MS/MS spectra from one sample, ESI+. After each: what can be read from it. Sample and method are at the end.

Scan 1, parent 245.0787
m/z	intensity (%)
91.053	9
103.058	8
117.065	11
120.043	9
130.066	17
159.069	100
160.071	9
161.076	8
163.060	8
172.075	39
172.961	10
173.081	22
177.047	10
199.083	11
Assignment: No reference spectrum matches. Tentative formulas, best first: C9H14ClN4O2+, score 0.24. Small ions: 117.065 C4H9N2O2+. It comes off at 5.6 min.

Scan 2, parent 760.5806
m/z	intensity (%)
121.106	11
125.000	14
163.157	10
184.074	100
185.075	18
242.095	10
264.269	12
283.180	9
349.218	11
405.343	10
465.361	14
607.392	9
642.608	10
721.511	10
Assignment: Likely formula C42H82NO8P ([M+H]+, ion C42H83NO8P+). Class: Glycerophospholipids. Estimated probability 0.75. It comes off at 8.4 min.
Peaks:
  465.361 C28H49O5+
  349.218 C24H29O2+
  264.269 C18H34N+
  184.074 C5H15NO4P+
  125.000 C2H6O4P+

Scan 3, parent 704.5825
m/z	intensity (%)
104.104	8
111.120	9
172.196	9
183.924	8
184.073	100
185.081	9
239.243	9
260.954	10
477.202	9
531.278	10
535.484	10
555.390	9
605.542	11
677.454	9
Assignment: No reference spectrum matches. No confident formula. It comes off at 7.3 min.

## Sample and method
Study organism: Homo sapiens
Instrument: maXis
Preparation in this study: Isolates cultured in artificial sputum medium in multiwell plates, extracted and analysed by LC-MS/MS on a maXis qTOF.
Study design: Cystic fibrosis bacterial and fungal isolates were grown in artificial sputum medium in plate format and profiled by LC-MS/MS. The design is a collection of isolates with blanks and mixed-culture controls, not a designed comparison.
Medium: artificial sputum medium
Material: culture
Study: CF Strains ASM Media
Repository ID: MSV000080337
